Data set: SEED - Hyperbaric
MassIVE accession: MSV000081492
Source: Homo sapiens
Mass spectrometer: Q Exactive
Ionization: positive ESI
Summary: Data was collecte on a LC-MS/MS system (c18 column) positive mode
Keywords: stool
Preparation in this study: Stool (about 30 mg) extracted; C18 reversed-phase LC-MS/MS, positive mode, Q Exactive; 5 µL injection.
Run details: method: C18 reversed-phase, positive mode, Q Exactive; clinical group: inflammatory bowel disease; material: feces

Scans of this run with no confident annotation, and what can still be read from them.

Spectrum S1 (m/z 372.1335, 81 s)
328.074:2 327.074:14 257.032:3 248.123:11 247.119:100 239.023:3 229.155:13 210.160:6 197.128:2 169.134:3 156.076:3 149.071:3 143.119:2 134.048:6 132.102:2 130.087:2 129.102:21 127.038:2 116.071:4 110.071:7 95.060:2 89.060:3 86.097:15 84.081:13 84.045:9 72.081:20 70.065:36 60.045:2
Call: Low-mass fragments fit 129.102 C6H13N2O+, 110.071 C5H8N3+, 86.097 C5H12N+, 84.081 C5H10N+, 84.045 C4H6NO+, 72.081 C4H10N+, 70.065 C4H8N+. Commonly read as 86.097 (leucine or isoleucine immonium), 70.065 (proline immonium), though other structures fit. Formula candidates: C14H22N5O5S+ (87% of fragment height).

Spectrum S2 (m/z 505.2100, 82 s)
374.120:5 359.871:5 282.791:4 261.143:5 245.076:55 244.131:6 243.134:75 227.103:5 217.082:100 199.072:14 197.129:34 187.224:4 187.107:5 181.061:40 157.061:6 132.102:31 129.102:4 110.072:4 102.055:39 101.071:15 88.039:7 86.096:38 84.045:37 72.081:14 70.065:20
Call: Low-mass fragments fit 157.061 C6H9N2O3+, 132.102 C6H14NO2+, 102.055 C4H8NO2+, 101.071 C4H9N2O+, 88.039 C3H6NO2+, 86.096 C5H12N+, 84.045 C4H6NO+, 72.081 C4H10N+, 70.065 C4H8N+. Commonly read as 86.096 (leucine or isoleucine immonium), 84.045 (glutamate or glutamine fragment), 70.065 (proline immonium), though other structures fit.

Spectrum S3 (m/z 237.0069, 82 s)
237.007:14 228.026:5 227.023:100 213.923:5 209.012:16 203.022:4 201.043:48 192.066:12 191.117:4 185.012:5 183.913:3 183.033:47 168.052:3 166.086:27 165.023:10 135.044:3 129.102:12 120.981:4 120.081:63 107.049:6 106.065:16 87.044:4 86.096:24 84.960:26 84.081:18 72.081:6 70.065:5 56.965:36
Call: Reads as calcium adduct ion (CaC9H9O5+). Confidence 0.50.

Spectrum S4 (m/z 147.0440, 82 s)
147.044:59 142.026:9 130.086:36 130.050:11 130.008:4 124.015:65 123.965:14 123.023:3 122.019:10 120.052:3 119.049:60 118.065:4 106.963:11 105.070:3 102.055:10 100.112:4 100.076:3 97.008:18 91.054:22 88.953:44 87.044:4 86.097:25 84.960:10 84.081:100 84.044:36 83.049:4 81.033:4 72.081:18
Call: Mass differences fit CO to 119.049. Low-mass fragments fit 91.054 C7H7+, 84.081 C5H10N+, 84.044 C4H6NO+, 72.081 C4H10N+. Commonly read as 91.054 (benzyl or tropylium), 84.081 (lysine or pipecolate immonium), 84.044 (glutamate or glutamine fragment), though other structures fit.

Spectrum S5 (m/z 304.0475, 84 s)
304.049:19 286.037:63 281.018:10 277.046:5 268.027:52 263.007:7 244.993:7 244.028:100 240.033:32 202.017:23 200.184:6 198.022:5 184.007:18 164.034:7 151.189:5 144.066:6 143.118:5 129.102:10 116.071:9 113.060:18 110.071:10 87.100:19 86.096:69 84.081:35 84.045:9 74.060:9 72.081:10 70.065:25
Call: Mass differences fit H2O to 286.037, 2 H2O to 268.027, C2H4O2 to 244.028, CH2O2 + H2O to 240.033. Formula candidates: C11H14NO7S+ (83% of fragment height). Top candidate: [M+H]+ of C11H13NO7S. If C11H14NO7S+: main product ions: 286.037 C11H12NO6S+, 268.027 C11H10NO5S+, 244.028 C9H10NO5S+, 240.033 C10H10NO4S+, 202.017 C7H8NO4S+, 198.022 C8H8NO3S+, 184.007 C7H6NO3S+, 164.034 C8H6NO3+, 144.066 C6H10NO3+, 116.071 C5H10NO2+, 113.060 C6H9O2+, 84.081 C5H10N+, 84.045 C4H6NO+, 74.060 C3H8NO+, 72.081 C4H10N+, 70.065 C4H8N+.

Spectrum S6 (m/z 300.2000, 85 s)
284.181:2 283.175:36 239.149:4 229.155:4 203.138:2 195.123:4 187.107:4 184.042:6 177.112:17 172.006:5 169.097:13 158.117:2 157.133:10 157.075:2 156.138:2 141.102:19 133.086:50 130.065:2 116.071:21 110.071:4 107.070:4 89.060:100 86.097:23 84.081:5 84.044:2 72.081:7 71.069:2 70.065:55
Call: Tentative composition C12H30NO7+. A better scan would help confirm this. Confidence 0.59.
Annotated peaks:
- m/z 89.060 C4H9O2+
- m/z 133.086 C6H13O3+
- m/z 195.123 C8H19O5+
- m/z 283.175 C12H27O7+ (NH3 lost)

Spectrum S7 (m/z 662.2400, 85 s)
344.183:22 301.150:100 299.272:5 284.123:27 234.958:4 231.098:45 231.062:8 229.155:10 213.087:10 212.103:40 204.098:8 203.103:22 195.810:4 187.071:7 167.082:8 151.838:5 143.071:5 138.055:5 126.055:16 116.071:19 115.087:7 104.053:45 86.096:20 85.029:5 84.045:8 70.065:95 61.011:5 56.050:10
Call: Low-mass fragments fit 167.082 C8H11N2O2+, 138.055 C7H8NO2+, 126.055 C6H8NO2+, 116.071 C5H10NO2+, 115.087 C5H11N2O+, 86.096 C5H12N+, 84.045 C4H6NO+, 70.065 C4H8N+, 56.050 C3H6N+. Commonly read as 86.096 (leucine or isoleucine immonium), 70.065 (proline immonium), though other structures fit.

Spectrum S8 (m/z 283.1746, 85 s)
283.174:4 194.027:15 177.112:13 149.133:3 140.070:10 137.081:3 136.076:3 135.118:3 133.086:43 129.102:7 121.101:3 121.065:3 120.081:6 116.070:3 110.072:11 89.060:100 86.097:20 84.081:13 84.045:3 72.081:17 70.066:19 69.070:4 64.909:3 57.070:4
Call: Low-mass fragments fit 140.070 C7H10NO2+, 133.086 C6H13O3+, 129.102 C6H13N2O+, 120.081 C8H10N+, 89.060 C4H9O2+, 86.097 C5H12N+, 84.081 C5H10N+, 72.081 C4H10N+, 70.066 C4H8N+. Commonly read as 133.086 (polyethylene glycol unit), 89.060 (polyethylene glycol unit), 86.097 (leucine or isoleucine immonium), though other structures fit.

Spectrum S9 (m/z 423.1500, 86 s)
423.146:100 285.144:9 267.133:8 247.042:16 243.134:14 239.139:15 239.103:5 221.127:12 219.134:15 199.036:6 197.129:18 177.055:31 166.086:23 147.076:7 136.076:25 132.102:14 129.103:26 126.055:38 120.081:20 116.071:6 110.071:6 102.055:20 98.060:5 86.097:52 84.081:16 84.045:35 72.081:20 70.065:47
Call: Low-mass fragments fit 147.076 C5H11N2O3+, 136.076 C8H10NO+, 132.102 C6H14NO2+, 129.103 C6H13N2O+, 126.055 C6H8NO2+, 120.081 C8H10N+, 116.071 C5H10NO2+, 110.071 C5H8N3+, 102.055 C4H8NO2+, 98.060 C5H8NO+, 86.097 C5H12N+, 84.081 C5H10N+, 84.045 C4H6NO+, 72.081 C4H10N+, 70.065 C4H8N+. Commonly read as 136.076 (tyrosine immonium), 120.081 (phenylalanine immonium), 86.097 (leucine or isoleucine immonium), though other structures fit. Formula candidates: C18H23N4O8+ (92% of fragment height); C17H20N8NaO4+ (100% of fragment height).

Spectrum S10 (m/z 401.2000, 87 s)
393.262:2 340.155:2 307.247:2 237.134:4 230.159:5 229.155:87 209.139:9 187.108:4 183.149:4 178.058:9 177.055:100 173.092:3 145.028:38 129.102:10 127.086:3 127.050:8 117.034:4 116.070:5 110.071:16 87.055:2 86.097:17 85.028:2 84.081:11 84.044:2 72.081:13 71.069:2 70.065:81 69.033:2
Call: Low-mass fragments fit 129.102 C6H13N2O+, 127.050 C5H7N2O2+, 110.071 C5H8N3+, 86.097 C5H12N+, 84.081 C5H10N+, 72.081 C4H10N+, 70.065 C4H8N+. Commonly read as 110.071 (histidine immonium), 86.097 (leucine or isoleucine immonium), 70.065 (proline immonium), though other structures fit.

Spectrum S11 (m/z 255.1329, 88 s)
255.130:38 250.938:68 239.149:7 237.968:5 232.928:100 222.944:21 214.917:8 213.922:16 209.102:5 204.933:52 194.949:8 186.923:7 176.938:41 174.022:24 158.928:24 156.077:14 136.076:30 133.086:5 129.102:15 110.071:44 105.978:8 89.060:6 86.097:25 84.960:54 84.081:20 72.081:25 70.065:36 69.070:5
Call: Low-mass fragments fit 136.076 C8H10NO+, 133.086 C6H13O3+, 129.102 C6H13N2O+, 110.071 C5H8N3+, 89.060 C4H9O2+, 86.097 C5H12N+, 84.081 C5H10N+, 72.081 C4H10N+, 70.065 C4H8N+, 69.070 C5H9+. Commonly read as 136.076 (tyrosine immonium), 110.071 (histidine immonium), 86.097 (leucine or isoleucine immonium), though other structures fit.

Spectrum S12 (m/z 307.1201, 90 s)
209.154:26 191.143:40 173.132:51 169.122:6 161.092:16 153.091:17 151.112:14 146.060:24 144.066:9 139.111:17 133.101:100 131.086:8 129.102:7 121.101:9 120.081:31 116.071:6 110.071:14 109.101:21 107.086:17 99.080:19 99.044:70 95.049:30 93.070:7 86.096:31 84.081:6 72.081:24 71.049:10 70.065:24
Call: Low-mass fragments fit 173.132 C13H17+, 151.112 C10H15O+, 133.101 C10H13+, 131.086 C10H11+, 121.101 C9H13+, 120.081 C8H10N+, 116.071 C5H10NO2+, 110.071 C5H8N3+, 109.101 C8H13+, 107.086 C8H11+, 99.080 C6H11O+, 99.044 C5H7O2+, 95.049 C6H7O+, 93.070 C7H9+, 86.096 C5H12N+, 84.081 C5H10N+, 72.081 C4H10N+, 71.049 C4H7O+, 70.065 C4H8N+. Commonly read as 120.081 (phenylalanine immonium), 86.096 (leucine or isoleucine immonium), 70.065 (proline immonium), though other structures fit. Formula candidates: C16H20ClN2O2+ (88% of fragment height).

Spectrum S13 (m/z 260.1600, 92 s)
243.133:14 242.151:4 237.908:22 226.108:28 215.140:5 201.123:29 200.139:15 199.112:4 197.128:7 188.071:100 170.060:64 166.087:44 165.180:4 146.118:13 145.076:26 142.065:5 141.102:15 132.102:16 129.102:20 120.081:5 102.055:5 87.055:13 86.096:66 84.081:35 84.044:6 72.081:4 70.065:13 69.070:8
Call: Tentative composition C11H22N3O4+. Confidence 0.50.
Annotated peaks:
- m/z 69.070 C5H9+
- m/z 70.065 C4H8N+
- m/z 72.081 C4H10N+
- m/z 84.044 C4H6NO+
- m/z 84.081 C5H10N+
- m/z 86.096 C5H12N+
- m/z 87.055 C3H7N2O+
- m/z 102.055 C4H8NO2+
- m/z 120.081 C8H10N+
- m/z 129.102 C6H13N2O+
- m/z 132.102 C6H14NO2+
- m/z 141.102 C7H13N2O+
- m/z 142.065 C10H8N+
- m/z 145.076 C9H9N2+
- m/z 146.118 C7H16NO2+
- m/z 166.087 C9H12NO2+ (C2H10N2O2 lost)
- m/z 197.128 C10H17N2O2+ (CH5NO2 lost)
- m/z 200.139 C9H18N3O2+ (C2H4O2 lost)
- m/z 201.123 C9H17N2O3+ (C2H5NO lost)
- m/z 215.140 C10H19N2O3+ (CH3NO lost)
- m/z 242.151 C11H20N3O3+ (H2O lost)
- m/z 243.133 C11H19N2O4+ (NH3 lost)

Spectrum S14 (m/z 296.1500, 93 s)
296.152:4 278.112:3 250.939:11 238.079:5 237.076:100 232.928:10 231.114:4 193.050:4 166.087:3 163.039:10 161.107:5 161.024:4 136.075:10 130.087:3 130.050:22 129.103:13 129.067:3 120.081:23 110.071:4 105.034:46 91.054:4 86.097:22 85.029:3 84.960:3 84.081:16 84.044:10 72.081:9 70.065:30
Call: Mass differences fit C3H9N to 237.076. Low-mass fragments fit 161.107 C10H13N2+, 136.075 C8H10NO+, 130.050 C5H8NO3+, 129.103 C6H13N2O+, 120.081 C8H10N+, 86.097 C5H12N+, 84.081 C5H10N+, 84.044 C4H6NO+, 72.081 C4H10N+, 70.065 C4H8N+. Commonly read as 120.081 (phenylalanine immonium), 86.097 (leucine or isoleucine immonium), 84.081 (lysine or pipecolate immonium), though other structures fit. Formula candidates: C15H22NO5+ (75% of fragment height).

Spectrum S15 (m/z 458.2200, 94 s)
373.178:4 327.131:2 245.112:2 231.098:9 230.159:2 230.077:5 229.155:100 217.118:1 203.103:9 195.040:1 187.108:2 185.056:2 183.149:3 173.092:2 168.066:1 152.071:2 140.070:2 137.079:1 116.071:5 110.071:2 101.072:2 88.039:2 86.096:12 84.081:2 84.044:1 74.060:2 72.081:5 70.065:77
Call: Low-mass fragments fit 116.071 C5H10NO2+, 86.096 C5H12N+, 70.065 C4H8N+. Commonly read as 70.065 (proline immonium), though other structures fit.

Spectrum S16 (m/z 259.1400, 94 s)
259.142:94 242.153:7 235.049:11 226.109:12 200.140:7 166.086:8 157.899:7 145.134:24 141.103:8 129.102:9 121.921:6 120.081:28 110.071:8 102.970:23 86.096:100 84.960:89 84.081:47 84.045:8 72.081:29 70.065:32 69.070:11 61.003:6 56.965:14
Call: Low-mass fragments fit 145.134 C7H17N2O+, 141.103 C7H13N2O+, 120.081 C8H10N+, 110.071 C5H8N3+, 86.096 C5H12N+, 84.081 C5H10N+, 84.045 C4H6NO+, 72.081 C4H10N+, 70.065 C4H8N+. Commonly read as 120.081 (phenylalanine immonium), 86.096 (leucine or isoleucine immonium), 84.081 (lysine or pipecolate immonium), though other structures fit.

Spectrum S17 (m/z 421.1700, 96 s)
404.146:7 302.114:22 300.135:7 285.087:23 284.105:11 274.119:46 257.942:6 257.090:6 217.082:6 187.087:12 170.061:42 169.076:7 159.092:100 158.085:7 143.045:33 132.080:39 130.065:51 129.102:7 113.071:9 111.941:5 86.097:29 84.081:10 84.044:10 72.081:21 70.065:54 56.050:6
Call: [M+H]+ of C19H24N4O7; a weak lead is CC(O)C(NC(=O)C(CC(=O)O)NC(=O)C(N)Cc1c[nH]c2ccccc12)C(=O)O or something close to it. Confidence 0.64.
Chance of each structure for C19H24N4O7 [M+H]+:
- CC(O)C(NC(=O)C(CC(=O)O)NC(=O)C(N)Cc1c[nH]c2ccccc12)C(=O)O: 0.64
- none of these: 0.36
Annotated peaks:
- m/z 56.050 C3H6N+
- m/z 70.065 C4H8N+
- m/z 72.081 C4H10N+
- m/z 84.044 C4H6NO+
- m/z 84.081 C5H10N+
- m/z 86.097 C5H12N+
- m/z 113.071 C5H9N2O+
- m/z 129.102 C6H13N2O+
- m/z 130.065 C9H8N+
- m/z 132.080 C9H10N+
- m/z 143.045 C5H7N2O3+
- m/z 159.092 C10H11N2+
- m/z 169.076 C11H9N2+
- m/z 170.061 C11H8NO+
- m/z 187.087 C11H11N2O+
- m/z 217.082 C8H13N2O5+
- m/z 274.119 C14H16N3O3+
- m/z 285.087 C15H13N2O4+
- m/z 300.135 C16H18N3O3+
- m/z 302.114 C15H16N3O4+
- m/z 404.146 C19H22N3O7+ (NH3 lost)

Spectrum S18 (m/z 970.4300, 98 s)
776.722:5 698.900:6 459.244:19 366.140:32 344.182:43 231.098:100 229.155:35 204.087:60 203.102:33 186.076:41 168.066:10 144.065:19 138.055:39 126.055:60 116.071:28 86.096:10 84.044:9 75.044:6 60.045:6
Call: Low-mass fragments fit 168.066 C8H10NO3+, 144.065 C6H10NO3+, 138.055 C7H8NO2+, 126.055 C6H8NO2+, 116.071 C5H10NO2+, 86.096 C5H12N+, 84.044 C4H6NO+, 75.044 C3H7O2+, 60.045 C2H6NO+.

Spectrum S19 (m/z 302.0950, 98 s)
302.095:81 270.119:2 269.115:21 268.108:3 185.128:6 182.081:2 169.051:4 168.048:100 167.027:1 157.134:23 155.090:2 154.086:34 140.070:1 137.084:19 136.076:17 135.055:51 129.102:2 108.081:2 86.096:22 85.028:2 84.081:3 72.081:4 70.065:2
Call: [M+H]+ of C15H15N3O2S; best candidate, uncertain: Cc1c[nH]c(CSc2nc3ccc(O)cc3[nH]2)c(C)c1=O. Likely class: Benzimidazoles. Confidence 0.56.
Chance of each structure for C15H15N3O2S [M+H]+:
- Cc1c[nH]c(CSc2nc3ccc(O)cc3[nH]2)c(C)c1=O: 0.56
- COc1ccnc(CSc2nc3c(O)cccc3[nH]2)c1C (in silico): 0.04
- none of these: 0.40
Annotated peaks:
- m/z 72.081 C4H10N+
- m/z 135.055 C7H7N2O+
- m/z 136.076 C8H10NO+
- m/z 137.084 C8H11NO+•
- m/z 154.086 C8H12NO2+
- m/z 168.048 C8H10NOS+
- m/z 269.115 C15H15N3O2+•
- m/z 302.095 precursor
